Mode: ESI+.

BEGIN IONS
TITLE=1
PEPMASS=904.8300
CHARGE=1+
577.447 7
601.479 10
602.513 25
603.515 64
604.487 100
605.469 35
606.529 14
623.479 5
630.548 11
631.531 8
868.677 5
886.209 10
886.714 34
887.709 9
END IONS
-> Tentative composition C57H110NO6+. A better scan would help confirm this. Much of the strong signal is not assigned to this ion. Retention time: 26.8 min.

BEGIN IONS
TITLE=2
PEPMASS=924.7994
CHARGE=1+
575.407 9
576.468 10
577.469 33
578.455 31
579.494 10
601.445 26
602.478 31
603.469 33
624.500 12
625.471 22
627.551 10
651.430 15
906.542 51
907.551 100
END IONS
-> Tentative composition C59H106NO6+. Much of the strong signal is not assigned to this ion. Retention time: 27.5 min.

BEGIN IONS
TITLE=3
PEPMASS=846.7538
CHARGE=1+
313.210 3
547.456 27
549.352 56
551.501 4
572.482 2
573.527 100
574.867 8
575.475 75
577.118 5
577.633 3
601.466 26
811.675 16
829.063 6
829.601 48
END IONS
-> Tentative composition C53H100NO6+. Much of the strong signal is not assigned to this ion. Retention time: 27.7 min.

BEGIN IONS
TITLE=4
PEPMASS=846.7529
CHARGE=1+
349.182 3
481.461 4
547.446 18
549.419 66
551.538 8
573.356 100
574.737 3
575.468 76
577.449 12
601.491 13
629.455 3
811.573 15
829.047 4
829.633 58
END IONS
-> Tentative composition C53H100NO6+. A better scan would help confirm this. Much of the strong signal is not assigned to this ion. Retention time: 26.6 min.

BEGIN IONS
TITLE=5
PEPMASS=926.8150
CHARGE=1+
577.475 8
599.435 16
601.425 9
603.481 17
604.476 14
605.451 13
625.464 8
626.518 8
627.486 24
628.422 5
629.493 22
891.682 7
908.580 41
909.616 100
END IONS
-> Tentative composition C59H108NO6+. Much of the strong signal is not assigned to this ion. Retention time: 26.8 min.

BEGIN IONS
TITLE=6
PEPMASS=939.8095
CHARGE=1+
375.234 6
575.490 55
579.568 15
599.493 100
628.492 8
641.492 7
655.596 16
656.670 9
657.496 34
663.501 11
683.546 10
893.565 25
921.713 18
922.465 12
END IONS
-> Tentative composition C59H107N2O6+. This ion alone may not settle the call. Retention time: 27.1 min.
Assigned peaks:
  375.234 = C26H31O2+
  579.568 = C38H75O3+
  628.492 = C39H66NO5+
  641.492 = C39H65N2O5+
  656.670 = C45H86NO+

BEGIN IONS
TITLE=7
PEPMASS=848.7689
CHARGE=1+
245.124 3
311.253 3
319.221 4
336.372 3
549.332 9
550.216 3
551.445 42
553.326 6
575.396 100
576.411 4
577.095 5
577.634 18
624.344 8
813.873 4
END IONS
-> Tentative composition C53H102NO6+. A better scan would help confirm this. Much of the strong signal is not assigned to this ion. Retention time: 26.7 min.

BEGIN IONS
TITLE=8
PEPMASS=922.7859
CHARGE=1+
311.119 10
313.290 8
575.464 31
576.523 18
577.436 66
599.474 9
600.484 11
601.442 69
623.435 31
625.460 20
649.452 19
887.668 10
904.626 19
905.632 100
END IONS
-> Tentative composition C59H104NO6+. Much of the strong signal is not assigned to this ion. Retention time: 26.2 min.

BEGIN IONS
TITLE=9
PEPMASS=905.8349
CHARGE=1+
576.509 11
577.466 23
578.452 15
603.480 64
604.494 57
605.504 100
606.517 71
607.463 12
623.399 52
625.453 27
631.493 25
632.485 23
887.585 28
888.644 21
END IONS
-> Tentative composition C57H110NO6+. What was isolated is the M+1 isotope of that ion. Retention time: 27.2 min.

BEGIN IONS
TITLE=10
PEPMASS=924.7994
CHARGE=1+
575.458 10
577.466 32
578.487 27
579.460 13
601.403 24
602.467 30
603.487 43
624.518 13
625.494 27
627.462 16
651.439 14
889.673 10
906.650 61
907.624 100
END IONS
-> Tentative composition C59H106NO6+. Much of the strong signal is not assigned to this ion. Retention time: 26.5 min.

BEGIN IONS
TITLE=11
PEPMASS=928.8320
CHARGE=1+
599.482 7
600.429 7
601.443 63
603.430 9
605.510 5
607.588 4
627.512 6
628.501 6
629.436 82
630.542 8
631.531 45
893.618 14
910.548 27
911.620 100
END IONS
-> Tentative composition C59H110NO6+. Much of the strong signal is not assigned to this ion. Retention time: 26.3 min.

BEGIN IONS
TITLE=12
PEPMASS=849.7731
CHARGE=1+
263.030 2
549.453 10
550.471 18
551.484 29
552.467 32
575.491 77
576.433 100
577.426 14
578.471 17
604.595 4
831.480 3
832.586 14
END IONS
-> Tentative composition C53H102NO6+. What was isolated is the M+1 isotope of that ion. Retention time: 27.2 min.

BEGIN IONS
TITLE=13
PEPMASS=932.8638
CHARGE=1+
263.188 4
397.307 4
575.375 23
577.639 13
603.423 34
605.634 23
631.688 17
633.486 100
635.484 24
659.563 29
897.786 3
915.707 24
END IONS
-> Tentative composition C59H114NO6+. Much of the strong signal is not assigned to this ion. Retention time: 26.1 min.

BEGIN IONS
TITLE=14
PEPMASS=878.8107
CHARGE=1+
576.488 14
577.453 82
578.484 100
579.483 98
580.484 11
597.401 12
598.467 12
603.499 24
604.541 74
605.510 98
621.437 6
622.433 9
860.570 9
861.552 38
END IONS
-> Tentative composition C55H108NO6+. A better scan would help confirm this. Much of the strong signal is not assigned to this ion. Retention time: 27.7 min.

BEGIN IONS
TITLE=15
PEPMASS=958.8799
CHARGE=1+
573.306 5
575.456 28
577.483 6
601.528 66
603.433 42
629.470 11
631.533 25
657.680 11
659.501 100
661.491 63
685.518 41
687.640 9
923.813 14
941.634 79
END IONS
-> Tentative composition C61H116NO6+. Much of the strong signal is not assigned to this ion. Retention time: 26.0 min.

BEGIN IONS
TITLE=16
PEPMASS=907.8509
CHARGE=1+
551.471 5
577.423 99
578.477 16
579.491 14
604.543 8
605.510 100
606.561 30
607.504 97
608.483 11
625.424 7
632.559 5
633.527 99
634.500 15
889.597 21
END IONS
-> Tentative composition C57H112NO6+. What was isolated is the M+1 isotope of that ion. Retention time: 26.1 min.

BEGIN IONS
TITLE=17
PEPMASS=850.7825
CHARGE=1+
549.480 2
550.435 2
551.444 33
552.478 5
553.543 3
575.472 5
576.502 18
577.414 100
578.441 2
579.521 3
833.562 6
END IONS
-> Tentative composition C53H102NO6+. What was isolated is the M+2 isotope of that ion. Retention time: 26.6 min.

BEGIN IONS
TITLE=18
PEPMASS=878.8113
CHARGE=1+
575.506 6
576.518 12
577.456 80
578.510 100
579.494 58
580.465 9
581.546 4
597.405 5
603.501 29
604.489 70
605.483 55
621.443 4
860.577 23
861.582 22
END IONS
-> Tentative composition C55H108NO6+. A better scan would help confirm this. Much of the strong signal is not assigned to this ion. Retention time: 26.6 min.

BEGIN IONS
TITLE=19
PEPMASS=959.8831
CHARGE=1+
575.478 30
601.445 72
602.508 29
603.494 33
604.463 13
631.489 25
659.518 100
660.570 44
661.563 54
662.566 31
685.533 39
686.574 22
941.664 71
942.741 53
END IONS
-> Tentative composition C61H116NO6+. What was isolated is the M+1 isotope of that ion. Retention time: 26.3 min.

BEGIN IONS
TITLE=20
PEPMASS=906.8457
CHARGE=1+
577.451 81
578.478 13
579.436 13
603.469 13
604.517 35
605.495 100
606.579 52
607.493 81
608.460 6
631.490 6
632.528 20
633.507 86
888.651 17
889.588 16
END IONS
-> Tentative composition C57H112NO6+. A better scan would help confirm this. Much of the strong signal is not assigned to this ion. Retention time: 26.0 min.

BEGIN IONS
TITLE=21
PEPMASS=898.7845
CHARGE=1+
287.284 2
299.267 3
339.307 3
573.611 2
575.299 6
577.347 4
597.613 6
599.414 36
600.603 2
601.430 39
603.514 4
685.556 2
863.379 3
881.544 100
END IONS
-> Tentative composition C57H104NO6+. Much of the strong signal is not assigned to this ion. Retention time: 26.0 min.

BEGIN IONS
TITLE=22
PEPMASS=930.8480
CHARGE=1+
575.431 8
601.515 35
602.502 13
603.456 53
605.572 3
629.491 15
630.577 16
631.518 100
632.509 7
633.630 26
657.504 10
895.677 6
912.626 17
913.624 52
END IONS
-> Composition C59H112NO6+; not identified further. Retention time: 26.3 min.

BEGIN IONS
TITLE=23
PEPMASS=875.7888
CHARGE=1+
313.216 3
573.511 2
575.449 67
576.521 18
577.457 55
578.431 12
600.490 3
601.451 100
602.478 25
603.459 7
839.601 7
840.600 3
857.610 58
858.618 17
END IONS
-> Tentative composition C55H104NO6+. What was isolated is the M+1 isotope of that ion. Retention time: 27.1 min.

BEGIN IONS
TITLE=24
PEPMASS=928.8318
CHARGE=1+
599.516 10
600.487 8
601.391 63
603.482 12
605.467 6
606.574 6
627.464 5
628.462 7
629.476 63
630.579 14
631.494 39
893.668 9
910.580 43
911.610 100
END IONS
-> Tentative composition C59H110NO6+. Much of the strong signal is not assigned to this ion. Retention time: 27.5 min.

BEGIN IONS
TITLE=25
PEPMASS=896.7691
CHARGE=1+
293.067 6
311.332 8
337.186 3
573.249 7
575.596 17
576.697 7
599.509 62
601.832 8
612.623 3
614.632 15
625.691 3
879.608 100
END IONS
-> Composition C57H102NO6+; not identified further. Much of the strong signal is not assigned to this ion. Retention time: 26.3 min.

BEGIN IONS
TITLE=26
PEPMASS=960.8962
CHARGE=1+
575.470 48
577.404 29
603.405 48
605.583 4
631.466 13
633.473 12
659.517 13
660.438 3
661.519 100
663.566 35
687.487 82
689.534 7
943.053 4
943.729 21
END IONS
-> Tentative composition C61H118NO6+. A better scan would help confirm this. Much of the strong signal is not assigned to this ion. Retention time: 27.1 min.

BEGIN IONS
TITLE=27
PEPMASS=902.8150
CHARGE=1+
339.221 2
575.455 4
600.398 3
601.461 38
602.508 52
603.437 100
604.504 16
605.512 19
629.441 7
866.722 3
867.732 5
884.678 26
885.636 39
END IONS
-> Tentative composition C57H108NO6+. Much of the strong signal is not assigned to this ion. Retention time: 27.0 min.

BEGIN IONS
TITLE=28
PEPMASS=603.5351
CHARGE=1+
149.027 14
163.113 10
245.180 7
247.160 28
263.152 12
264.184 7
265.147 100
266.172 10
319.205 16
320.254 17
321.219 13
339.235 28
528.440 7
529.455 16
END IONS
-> Tentative composition C39H71O4+. A better scan would help confirm this. Much of the strong signal is not assigned to this ion. Retention time: 26.3 min.

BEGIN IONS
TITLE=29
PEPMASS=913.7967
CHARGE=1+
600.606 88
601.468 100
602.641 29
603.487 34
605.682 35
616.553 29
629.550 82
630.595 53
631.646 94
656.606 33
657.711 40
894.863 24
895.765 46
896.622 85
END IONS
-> Tentative composition C57H105N2O6+. This ion alone may not settle the call. Retention time: 26.4 min.
Assigned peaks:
  600.606 = C41H78NO+
  616.553 = C36H74NO6+
  631.646 = C42H83N2O+

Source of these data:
Organism or sample type: Mus musculus
Instrument: LTQ-FT Thermo Scientific
Preparation in this study: Lipid droplets isolated from mouse liver, lipids extracted, diluted 1:50 for TG and 1:3 for phospholipids; reverse-phase C18 UHPLC (Hypersil GOLD) with positive ESI on LTQ-FT Ultra.
Material: hepatocyte lipid droplets
Genotype: wild type
Method: phospholipid positive mode LC-MS, FT-ICR
Treatment: fasted, normal chow diet
Project: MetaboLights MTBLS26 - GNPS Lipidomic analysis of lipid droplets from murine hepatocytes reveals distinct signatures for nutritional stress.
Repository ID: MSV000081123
